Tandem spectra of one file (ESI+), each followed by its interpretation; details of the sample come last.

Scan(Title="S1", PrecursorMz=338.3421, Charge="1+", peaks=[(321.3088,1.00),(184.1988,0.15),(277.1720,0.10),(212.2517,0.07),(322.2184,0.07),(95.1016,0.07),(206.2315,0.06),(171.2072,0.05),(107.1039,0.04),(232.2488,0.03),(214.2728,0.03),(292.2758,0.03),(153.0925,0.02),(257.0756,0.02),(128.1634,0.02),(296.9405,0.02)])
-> Ion formula probably C22H44NO+. This scan alone may not settle the call. Much of the strong signal is not assigned to this ion. Observed at 10.5 min.

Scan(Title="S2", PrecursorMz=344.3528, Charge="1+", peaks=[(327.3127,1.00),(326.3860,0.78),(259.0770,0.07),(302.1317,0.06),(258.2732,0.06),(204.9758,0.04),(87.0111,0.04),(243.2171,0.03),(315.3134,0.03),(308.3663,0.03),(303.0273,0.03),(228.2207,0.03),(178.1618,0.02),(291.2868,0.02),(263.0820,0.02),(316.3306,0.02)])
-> Ion formula probably C21H46NO2+. Observed at 11.0 min.

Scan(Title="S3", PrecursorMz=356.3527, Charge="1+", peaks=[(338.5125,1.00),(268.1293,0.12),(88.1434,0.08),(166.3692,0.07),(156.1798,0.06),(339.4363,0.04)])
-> Composition C22H46NO2+; not identified further. This scan alone may not settle the call. Much of the strong signal is not assigned to this ion. Observed at 10.4 min.

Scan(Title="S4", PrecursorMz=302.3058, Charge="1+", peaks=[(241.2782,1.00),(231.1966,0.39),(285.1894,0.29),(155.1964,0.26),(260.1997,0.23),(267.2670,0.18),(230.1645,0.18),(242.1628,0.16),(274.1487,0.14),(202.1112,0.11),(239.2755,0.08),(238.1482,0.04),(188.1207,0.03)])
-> Composition C18H40NO2+; not identified further. Much of the strong signal is not assigned to this ion. Observed at 11.0 min.

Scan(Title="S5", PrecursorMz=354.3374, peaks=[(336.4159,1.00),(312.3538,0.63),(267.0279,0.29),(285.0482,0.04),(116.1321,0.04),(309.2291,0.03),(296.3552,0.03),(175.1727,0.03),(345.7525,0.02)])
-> Ion formula probably C22H44NO2+. This scan alone may not settle the call. Much of the strong signal is not assigned to this ion. Observed at 10.4 min.

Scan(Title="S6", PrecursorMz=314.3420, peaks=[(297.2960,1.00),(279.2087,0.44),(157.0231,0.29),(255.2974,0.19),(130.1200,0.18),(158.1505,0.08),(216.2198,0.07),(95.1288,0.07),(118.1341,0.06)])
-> Ion formula probably C20H44NO+. This scan alone may not settle the call. Much of the strong signal is not assigned to this ion. Observed at 10.9 min.

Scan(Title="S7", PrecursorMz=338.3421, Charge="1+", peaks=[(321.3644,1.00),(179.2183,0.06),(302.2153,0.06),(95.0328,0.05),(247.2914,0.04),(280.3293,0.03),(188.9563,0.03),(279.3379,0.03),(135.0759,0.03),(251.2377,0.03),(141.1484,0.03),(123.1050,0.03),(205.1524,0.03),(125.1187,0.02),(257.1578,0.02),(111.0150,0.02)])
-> Ion formula probably C22H44NO+. This scan alone may not settle the call. Much of the strong signal is not assigned to this ion. Observed at 10.9 min.

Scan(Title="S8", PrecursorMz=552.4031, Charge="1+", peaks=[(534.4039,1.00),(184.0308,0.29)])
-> Ion formula probably C28H59NO7P+. Much of the strong signal is not assigned to this ion. Observed at 11.2 min.

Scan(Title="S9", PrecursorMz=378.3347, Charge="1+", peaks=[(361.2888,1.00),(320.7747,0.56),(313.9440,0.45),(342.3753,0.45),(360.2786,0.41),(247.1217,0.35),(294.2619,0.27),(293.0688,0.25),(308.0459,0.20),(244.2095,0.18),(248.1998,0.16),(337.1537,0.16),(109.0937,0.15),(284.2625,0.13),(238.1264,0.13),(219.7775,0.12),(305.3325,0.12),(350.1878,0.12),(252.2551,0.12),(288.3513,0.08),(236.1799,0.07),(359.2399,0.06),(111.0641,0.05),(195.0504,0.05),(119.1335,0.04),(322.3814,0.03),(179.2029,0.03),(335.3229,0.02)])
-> Ion formula probably C22H45NNaO2+. This ion alone may not settle the call. Much of the strong signal is not assigned to this ion. Observed at 10.4 min.

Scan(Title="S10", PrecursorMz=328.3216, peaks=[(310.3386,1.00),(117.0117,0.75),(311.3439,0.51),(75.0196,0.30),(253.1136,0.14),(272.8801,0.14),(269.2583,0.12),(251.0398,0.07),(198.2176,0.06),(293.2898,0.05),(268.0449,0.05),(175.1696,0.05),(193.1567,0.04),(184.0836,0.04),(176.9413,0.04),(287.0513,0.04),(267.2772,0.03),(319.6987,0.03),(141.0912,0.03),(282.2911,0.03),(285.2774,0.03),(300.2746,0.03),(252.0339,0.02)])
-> Ion formula probably C20H42NO2+. Much of the strong signal is not assigned to this ion. Observed at 10.9 min.

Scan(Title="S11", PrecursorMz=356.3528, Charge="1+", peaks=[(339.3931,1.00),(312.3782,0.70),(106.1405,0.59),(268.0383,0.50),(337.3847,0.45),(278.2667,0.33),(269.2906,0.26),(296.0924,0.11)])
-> Composition C22H46NO2+; not identified further. Much of the strong signal is not assigned to this ion. Observed at 10.2 min.

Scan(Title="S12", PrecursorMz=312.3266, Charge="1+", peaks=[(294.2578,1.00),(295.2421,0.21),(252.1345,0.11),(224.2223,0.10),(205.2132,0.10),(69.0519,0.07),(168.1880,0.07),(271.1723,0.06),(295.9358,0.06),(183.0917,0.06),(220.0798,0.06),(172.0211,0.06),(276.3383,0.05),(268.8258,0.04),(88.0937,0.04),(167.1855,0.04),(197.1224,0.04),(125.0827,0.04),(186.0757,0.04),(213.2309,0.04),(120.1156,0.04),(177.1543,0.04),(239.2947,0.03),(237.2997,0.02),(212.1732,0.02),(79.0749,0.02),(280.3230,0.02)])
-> Composition C20H42NO+; not identified further. This scan alone may not settle the call. Much of the strong signal is not assigned to this ion. Observed at 11.0 min.

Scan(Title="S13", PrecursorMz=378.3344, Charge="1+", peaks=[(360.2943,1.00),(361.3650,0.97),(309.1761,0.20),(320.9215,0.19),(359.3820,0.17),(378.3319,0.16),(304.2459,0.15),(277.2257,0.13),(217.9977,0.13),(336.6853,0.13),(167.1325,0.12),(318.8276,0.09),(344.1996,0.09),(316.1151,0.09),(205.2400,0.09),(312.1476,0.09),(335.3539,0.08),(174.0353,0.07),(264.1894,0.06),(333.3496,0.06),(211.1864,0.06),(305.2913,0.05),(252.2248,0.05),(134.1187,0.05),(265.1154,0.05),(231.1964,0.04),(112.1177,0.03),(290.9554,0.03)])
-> Ion formula probably C22H45NNaO2+. This ion alone may not settle the call. Much of the strong signal is not assigned to this ion. Observed at 10.9 min.

Scan(Title="S14", PrecursorMz=546.4009, Charge="1+", peaks=[(133.0862,1.00),(291.2319,0.62,"C19H31O2+"),(247.2064,0.43,"C17H27O+"),(165.0910,0.35,"C10H13O2+"),(121.0648,0.23,"C8H9O+"),(177.1125,0.20),(209.1174,0.17,"C12H17O3+"),(403.2317,0.12,"C20H35O8+"),(128.9528,0.10),(488.2329,0.10),(164.9206,0.09),(529.3699,0.09),(454.0152,0.06),(424.1386,0.06),(324.0750,0.06),(334.7124,0.06),(225.0928,0.05),(255.2665,0.05),(403.0665,0.05),(377.8884,0.05),(439.3684,0.05),(296.9561,0.05),(186.8834,0.05),(226.9271,0.05),(127.8870,0.05),(131.8893,0.04),(111.0538,0.04)])
-> [M+NH4]+ of C29H52O8; a weak lead is CCCCCCCCCc1ccc(OCCOCCOCCOCCOCCOCCOCCO)cc1 or something close to it. Estimated probability 0.50. Observed at 10.9 min.
Possible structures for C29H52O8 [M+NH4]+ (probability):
- CCCCCCCCCc1ccc(OCCOCCOCCOCCOCCOCCOCCO)cc1: 0.21
- CCCCCCC(C)(C)c1ccc(OCCOCCOCCOCCOCCOCCOCCO)cc1: 0.17
- something else: 0.62

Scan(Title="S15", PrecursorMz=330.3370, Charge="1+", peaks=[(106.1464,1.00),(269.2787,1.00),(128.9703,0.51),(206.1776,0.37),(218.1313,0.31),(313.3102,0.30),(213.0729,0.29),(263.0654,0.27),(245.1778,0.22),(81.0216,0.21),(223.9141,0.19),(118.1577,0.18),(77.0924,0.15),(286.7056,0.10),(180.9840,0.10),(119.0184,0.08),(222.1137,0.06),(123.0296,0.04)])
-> Ion formula probably C20H44NO2+. Much of the strong signal is not assigned to this ion. Observed at 11.2 min.

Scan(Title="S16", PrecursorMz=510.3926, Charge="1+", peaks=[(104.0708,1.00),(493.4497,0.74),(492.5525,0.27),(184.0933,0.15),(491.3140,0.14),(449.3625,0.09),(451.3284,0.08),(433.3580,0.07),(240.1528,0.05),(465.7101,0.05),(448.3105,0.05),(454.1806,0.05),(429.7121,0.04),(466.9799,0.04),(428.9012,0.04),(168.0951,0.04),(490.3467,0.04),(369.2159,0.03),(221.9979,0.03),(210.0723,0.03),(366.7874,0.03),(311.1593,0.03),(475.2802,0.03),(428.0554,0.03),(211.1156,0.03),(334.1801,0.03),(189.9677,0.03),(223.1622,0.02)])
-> Composition C26H57NO6P+; not identified further. Observed at 10.2 min.

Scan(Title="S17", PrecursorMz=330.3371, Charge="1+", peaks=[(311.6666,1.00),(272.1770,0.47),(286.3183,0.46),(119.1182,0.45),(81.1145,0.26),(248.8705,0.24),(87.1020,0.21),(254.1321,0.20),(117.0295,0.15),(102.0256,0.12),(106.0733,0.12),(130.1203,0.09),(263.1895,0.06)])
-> Ion formula probably C20H44NO2+. Much of the strong signal is not assigned to this ion. Observed at 10.7 min.

Scan(Title="S18", PrecursorMz=502.3745, Charge="1+", peaks=[(133.0861,1.00),(291.2321,0.77),(165.0909,0.63,"C10H13O2+"),(247.2054,0.41,"C17H27O+"),(359.2060,0.40,"C18H31O7+"),(121.0650,0.37,"C8H9O+"),(209.1172,0.36,"C12H17O3+"),(177.1123,0.25),(459.2870,0.20),(104.9922,0.11),(177.9987,0.07,"C4H4NO7+"),(334.1161,0.07),(357.9122,0.07),(447.1755,0.06),(126.0140,0.06)])
-> [M+NH4]+ of C27H48O7; a weak lead is CCCCCCCCCc1ccc(OCCOCCOCCOCCOCCOCCO)cc1 or something close to it. Class: Benzene and substituted derivatives. Estimated probability 0.51. Observed at 11.0 min.
Possible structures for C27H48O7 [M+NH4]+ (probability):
- CCCCCCCCCc1ccc(OCCOCCOCCOCCOCCOCCO)cc1: 0.37
- CCCCCCC(C)(C)c1ccc(OCCOCCOCCOCCOCCOCCO)cc1: 0.29
- CCC(C)CCC(CC)c1ccc(OCCOCCOCCOCCOCCOCCO)cc1: 0.04
- something else: 0.30

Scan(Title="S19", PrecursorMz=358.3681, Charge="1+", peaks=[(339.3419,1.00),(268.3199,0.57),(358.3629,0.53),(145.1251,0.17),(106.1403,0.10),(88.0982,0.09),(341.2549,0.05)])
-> Ion formula probably C22H48NO2+. Observed at 10.9 min.

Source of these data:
Species: Homo sapiens
Instrument: LTQ Orbitrap Velos
Study design: Lipidomics of human HEK293T cells to see how SARS-CoV-2 changes host lipids. Cells were either infected with SARS-CoV-2 or mock-infected, or transfected with individual viral proteins or an empty vector control.
Strain: HEK293T
Treatment: empty vector control (PLVX)
Material: cells
Time: 48 h
Dataset: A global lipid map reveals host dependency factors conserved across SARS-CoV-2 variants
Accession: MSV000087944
